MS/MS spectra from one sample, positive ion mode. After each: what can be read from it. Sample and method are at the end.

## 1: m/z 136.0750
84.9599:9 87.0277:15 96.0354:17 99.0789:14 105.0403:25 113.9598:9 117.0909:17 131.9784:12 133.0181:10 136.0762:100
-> Best ion formula, uncertain: C8H10NO+. A better scan would help confirm this. Much of the strong signal is not assigned to this ion. Retention time: 85 s.

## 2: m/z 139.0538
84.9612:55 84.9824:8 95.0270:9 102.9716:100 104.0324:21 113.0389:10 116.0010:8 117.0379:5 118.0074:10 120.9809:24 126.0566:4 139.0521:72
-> Reads as inorganic or metal-containing ion. Retention time: 88 s.

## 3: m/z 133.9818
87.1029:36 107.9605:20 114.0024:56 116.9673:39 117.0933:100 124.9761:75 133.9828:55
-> Reads as inorganic or metal-containing ion. A better scan would help confirm this. Retention time: 100 s.

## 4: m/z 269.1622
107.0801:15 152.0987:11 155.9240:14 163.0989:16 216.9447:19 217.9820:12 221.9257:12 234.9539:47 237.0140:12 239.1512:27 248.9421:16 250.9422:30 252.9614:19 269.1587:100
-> Mass differences fit CH2O to 239.1512. Small ions: 107.0801 C3H11N2O2+. Retention time: 106 s.

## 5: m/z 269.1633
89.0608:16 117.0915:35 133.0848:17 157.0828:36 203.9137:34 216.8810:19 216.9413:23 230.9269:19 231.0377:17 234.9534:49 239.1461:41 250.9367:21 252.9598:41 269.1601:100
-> Small ions: 89.0608 C4H9O2+. Retention time: 105 s.

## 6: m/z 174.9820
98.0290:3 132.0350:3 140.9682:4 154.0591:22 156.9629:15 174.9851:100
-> Reads as inorganic or metal-containing ion. A better scan would help confirm this. Retention time: 96 s.

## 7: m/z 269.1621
102.0675:9 117.0916:12[C6H13O2+] 135.1019:9[C6H15O3+] 157.0848:100[C8H13O3+] 158.0918:9 198.9427:8 207.1261:9 212.9226:9 214.9163:11 234.9525:9 250.9392:12 252.9635:34 260.9114:8 269.1604:46[precursor]
-> Best ion formula, uncertain: C11H25O7+. A better scan would help confirm this. Retention time: 84 s.
Chance of each structure for C11H24O7 [M+H]+: 1,3-bis[2-(2-hydroxyethoxy)ethoxy]propan-2-ol, OCCOCCOCC(O)COCCOCCO: 0.10; OCCOCCOCCOCC(O)COCCO (in silico): 0.05; OCCOCCOCCOCCOCC(O)CO: 0.05; 2-[2-[1,3-bis(2-hydroxyethoxy)propan-2-yloxy]ethoxy]ethanol, OCCOCCOC(COCCO)COCCO: 0.03; something else: 0.77

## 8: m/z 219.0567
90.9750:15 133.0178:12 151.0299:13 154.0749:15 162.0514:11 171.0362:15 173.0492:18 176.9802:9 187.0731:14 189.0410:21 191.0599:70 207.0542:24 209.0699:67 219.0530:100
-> Reads as metal adduct ion. Retention time: 99 s.

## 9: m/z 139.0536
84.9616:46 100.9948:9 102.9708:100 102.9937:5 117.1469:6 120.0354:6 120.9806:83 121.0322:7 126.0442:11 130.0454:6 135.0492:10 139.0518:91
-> Reads as inorganic or metal-containing ion. Retention time: 91 s.

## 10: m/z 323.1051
181.0360:4 189.0467:8 207.0539:12[C13H7N2O+] 225.0629:5 233.0702:11[C15H9N2O+ loss of C3H6O3] 251.0818:18[C15H11N2O2+ loss of C3H4O2] 277.0970:100[C17H13N2O2+ loss of CH2O2] 278.1014:15 279.1043:5 295.1071:19[C17H15N2O3+ loss of CO] 296.1178:5 323.1036:25[precursor]
-> Best ion formula, uncertain: C18H15N2O4+. A better scan would help confirm this. Retention time: 87 s.

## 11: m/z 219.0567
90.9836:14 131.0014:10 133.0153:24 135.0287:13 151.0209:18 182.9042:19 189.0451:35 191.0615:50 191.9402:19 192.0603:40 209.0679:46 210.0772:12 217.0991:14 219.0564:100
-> Reads as calcium adduct ion (CaC7H15O5+). A better scan would help confirm this. Retention time: 105 s.

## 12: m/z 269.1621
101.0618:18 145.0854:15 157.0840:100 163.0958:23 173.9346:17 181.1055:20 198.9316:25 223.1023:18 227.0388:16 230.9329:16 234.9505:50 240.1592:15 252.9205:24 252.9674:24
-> Best ion formula, uncertain: C11H25O7+. A better scan would help confirm this. Much of the strong signal is not assigned to this ion. Retention time: 94 s.

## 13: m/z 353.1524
173.0478:5 191.0595:20[C13H7N2+] 209.0697:10[C13H9N2O+] 219.0546:81 220.0571:5 237.0650:100[C14H9N2O2+] 255.0485:5 263.0782:5 307.1055:38[C18H15N2O3+ loss of C2H6O] 307.1425:35[C19H19N2O2+ loss of CH2O2] 308.1491:5
-> Best ion formula, uncertain: C20H21N2O4+. Retention time: 82 s.

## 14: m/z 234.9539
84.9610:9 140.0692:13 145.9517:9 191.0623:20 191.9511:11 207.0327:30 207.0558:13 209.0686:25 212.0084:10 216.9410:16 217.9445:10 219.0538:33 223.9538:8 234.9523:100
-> Reads as inorganic or metal-containing ion. A better scan would help confirm this. Retention time: 109 s.

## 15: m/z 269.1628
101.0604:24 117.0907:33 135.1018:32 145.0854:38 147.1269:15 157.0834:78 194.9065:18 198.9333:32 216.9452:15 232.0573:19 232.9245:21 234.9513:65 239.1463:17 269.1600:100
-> Best ion formula, uncertain: C11H25O7+. A better scan would help confirm this. Much of the strong signal is not assigned to this ion. Retention time: 93 s.

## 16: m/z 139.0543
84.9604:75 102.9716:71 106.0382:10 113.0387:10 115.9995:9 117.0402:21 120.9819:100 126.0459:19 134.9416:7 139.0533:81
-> Reads as inorganic or metal-containing ion. Retention time: 86 s.

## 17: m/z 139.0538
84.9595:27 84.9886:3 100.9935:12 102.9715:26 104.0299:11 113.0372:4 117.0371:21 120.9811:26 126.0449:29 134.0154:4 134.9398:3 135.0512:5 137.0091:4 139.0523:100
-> Reads as inorganic or metal-containing ion. Retention time: 107 s.

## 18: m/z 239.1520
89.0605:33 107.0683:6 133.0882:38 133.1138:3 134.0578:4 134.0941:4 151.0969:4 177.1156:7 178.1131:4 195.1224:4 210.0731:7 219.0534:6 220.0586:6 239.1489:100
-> Ion formula C10H23O6+; adduct and structure open. A better scan would help confirm this. Retention time: 85 s.

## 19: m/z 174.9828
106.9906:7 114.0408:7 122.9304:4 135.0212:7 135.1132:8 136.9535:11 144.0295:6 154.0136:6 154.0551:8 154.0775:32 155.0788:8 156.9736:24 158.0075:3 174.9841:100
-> Reads as inorganic or metal-containing ion. A better scan would help confirm this. Retention time: 97 s.

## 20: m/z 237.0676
133.0162:6 175.1032:3 189.0459:5 190.0871:3 191.0607:12[C13H7N2+ loss of CH2O2] 200.9553:3 207.0538:5[C13H7N2O+ loss of CH2O] 209.0692:18[C13H9N2O+ loss of CO] 210.0747:4 217.9460:3 219.0552:45 220.0591:5 223.9460:2 237.0653:100[precursor]
-> Best ion formula, uncertain: C14H9N2O2+. A better scan would help confirm this. Retention time: 113 s.

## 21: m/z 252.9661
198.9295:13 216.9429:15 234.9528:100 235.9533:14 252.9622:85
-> Reads as inorganic or metal-containing ion. Retention time: 101 s.

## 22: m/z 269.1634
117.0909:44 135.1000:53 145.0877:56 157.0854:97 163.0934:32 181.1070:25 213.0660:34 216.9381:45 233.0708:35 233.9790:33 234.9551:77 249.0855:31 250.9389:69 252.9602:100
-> Small ions: 135.1000 C6H15O3+. Retention time: 101 s.

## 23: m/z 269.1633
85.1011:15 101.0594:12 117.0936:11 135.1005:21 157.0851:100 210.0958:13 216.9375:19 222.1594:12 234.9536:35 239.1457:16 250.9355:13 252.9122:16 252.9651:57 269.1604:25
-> Small ions: 135.1005 C6H15O3+, 85.1011 C6H13+. Retention time: 88 s.

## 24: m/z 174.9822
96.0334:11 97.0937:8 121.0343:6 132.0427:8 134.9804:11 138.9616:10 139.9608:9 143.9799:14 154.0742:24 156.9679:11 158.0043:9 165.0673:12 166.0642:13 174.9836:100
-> Reads as inorganic or metal-containing ion. A better scan would help confirm this. Retention time: 100 s.

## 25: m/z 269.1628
89.0641:6 101.0584:9[C5H9O2+] 117.0929:6[C6H13O2+] 135.0991:20 145.0901:6 154.0611:6 157.0851:100[C8H13O3+] 158.0931:6 212.9207:7 228.9441:6 230.0546:8 249.9827:7 250.9449:7 252.9587:9
-> Best ion formula, uncertain: C11H25O7+. A better scan would help confirm this. Retention time: 86 s.
Chance of each structure for C11H24O7 [M+H]+: 1,3-bis[2-(2-hydroxyethoxy)ethoxy]propan-2-ol, OCCOCCOCC(O)COCCOCCO: 0.10; OCCOCCOCCOCC(O)COCCO (in silico): 0.05; OCCOCCOCCOCCOCC(O)CO: 0.05; 2-[2-[1,3-bis(2-hydroxyethoxy)propan-2-yloxy]ethoxy]ethanol, OCCOCCOC(COCCO)COCCO: 0.03; something else: 0.77

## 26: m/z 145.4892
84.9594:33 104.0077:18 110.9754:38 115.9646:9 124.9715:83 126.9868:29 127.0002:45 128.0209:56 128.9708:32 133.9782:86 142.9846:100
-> Reads as inorganic or metal-containing ion. Retention time: 94 s.

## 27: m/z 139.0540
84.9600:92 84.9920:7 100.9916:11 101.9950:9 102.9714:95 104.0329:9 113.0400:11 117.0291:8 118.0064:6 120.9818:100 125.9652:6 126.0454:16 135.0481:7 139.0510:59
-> Reads as inorganic or metal-containing ion. Retention time: 89 s.

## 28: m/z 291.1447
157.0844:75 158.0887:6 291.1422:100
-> Ion C11H24NaO7+, likely [M+Na]+ of C11H24O7; structure open. This ion alone may not settle the call. Retention time: 82 s.

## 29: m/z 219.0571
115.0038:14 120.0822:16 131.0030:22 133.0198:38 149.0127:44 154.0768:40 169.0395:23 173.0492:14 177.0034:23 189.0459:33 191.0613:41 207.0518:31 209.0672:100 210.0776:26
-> Reads as calcium adduct ion (CaC7H15O5+). A better scan would help confirm this. Retention time: 103 s.

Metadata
Species: Homo sapiens
MS platform: maXis
Method: C18 reverse phase, ESI positive, maXis
Extract: ethanol-water 1:1
Material: facial skin swab
Clinical group: healthy
Data set: Shiseido skin samples
Tags: skin, beauty products
